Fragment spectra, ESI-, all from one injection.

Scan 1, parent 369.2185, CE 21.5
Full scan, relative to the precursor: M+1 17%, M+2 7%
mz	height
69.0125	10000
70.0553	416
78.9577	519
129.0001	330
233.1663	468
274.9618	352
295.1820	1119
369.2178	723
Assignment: Best ion formula, uncertain: C22H29N2O3-. A better scan would help confirm this. Some main peaks are unassigned, so the spectrum may be mixed. RT 2.8 min.

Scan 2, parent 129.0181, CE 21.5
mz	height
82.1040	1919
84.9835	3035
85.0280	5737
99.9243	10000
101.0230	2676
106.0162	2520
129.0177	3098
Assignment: Reads as inorganic or metal-containing ion. Confidence 0.80. The spectrum may be mixed. RT 3.0 min.

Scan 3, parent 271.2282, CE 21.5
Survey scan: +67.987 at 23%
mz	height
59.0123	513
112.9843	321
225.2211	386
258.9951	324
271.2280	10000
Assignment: Best ion formula, uncertain: C16H31O3-. A better scan would help confirm this. RT 3.0 min.

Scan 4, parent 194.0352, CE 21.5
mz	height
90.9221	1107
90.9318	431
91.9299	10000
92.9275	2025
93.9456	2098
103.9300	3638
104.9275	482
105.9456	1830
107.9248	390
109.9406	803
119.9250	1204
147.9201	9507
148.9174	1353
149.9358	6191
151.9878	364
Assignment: Reads as inorganic or metal-containing ion. Confidence 0.80. The spectrum may be mixed. RT 3.0 min.

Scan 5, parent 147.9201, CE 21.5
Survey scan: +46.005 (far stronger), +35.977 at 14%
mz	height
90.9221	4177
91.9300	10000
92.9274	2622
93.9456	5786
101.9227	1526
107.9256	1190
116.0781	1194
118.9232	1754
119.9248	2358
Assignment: Reads as inorganic or metal-containing ion. Confidence 0.80. RT 2.8 min.

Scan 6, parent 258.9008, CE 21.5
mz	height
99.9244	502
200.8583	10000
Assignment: Reads as inorganic or metal-containing ion. A better scan would help confirm this. Confidence 0.78. RT 3.0 min.

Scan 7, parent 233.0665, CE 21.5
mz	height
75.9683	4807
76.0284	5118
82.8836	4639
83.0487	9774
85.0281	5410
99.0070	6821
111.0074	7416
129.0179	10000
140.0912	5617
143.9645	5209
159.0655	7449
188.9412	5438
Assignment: Best ion formula, uncertain: C9H13O7-. This ion alone may not settle the call. The spectrum may be mixed. RT 3.0 min.

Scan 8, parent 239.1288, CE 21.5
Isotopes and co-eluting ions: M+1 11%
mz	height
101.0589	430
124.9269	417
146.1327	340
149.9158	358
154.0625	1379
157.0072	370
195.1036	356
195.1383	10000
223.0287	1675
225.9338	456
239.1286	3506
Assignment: Neutral losses: CO2 to 195.1383. RT 2.9 min.

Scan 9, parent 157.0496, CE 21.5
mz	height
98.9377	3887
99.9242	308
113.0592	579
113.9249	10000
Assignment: Reads as inorganic or metal-containing ion. Confidence 0.80. The spectrum may be mixed. RT 2.9 min.

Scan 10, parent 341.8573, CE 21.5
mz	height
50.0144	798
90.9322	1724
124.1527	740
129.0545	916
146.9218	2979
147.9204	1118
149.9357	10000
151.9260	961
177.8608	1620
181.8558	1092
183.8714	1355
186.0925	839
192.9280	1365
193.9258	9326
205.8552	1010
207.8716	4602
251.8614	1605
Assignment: Reads as inorganic or metal-containing ion. Confidence 0.80. RT 2.9 min.

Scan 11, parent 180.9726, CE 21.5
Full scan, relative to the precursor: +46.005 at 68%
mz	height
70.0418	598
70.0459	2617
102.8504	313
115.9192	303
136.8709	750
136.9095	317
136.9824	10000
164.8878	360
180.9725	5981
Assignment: Reads as inorganic or metal-containing ion. Confidence 0.80. RT 2.9 min.

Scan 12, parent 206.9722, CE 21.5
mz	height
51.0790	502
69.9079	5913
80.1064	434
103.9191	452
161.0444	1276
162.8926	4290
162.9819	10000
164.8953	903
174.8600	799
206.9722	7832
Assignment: Reads as inorganic or metal-containing ion. Confidence 0.80. RT 3.0 min.

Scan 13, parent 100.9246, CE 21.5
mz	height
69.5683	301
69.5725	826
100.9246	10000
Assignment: Reads as inorganic or metal-containing ion. A better scan would help confirm this. Confidence 0.78. The spectrum may be mixed. RT 3.0 min.

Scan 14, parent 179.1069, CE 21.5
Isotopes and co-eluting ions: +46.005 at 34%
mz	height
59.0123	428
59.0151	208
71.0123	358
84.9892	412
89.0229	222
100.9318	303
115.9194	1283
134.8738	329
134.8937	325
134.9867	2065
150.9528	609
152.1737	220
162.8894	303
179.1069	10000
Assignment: Reads as inorganic or metal-containing ion. Confidence 0.80. RT 2.9 min.

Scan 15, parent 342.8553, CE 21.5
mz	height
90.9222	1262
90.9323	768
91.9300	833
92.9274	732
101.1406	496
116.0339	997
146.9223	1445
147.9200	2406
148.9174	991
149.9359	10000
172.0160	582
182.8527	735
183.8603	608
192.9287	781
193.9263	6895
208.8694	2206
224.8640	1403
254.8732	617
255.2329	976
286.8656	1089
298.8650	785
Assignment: Reads as inorganic or metal-containing ion. Confidence 0.80. RT 2.8 min.

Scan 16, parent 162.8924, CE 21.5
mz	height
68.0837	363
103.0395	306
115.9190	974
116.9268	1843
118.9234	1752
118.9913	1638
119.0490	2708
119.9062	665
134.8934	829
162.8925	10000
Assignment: Reads as inorganic or metal-containing ion. Confidence 0.80. The spectrum may be mixed. RT 3.0 min.

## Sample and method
Organism: Solanum lycopersicum
Instrument: Thermo Q Exactive Plus Orbitrap
Preparation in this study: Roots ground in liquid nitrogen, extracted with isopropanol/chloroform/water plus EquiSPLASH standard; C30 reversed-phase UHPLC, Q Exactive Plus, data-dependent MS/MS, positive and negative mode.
Sample metadata: strain: Moneymaker; treatment: hypoxia (48 h waterlogging); method: C30 reversed phase, negative mode; material: roots; extract: isopropanol/chloroform/methanol lipid extraction
Project: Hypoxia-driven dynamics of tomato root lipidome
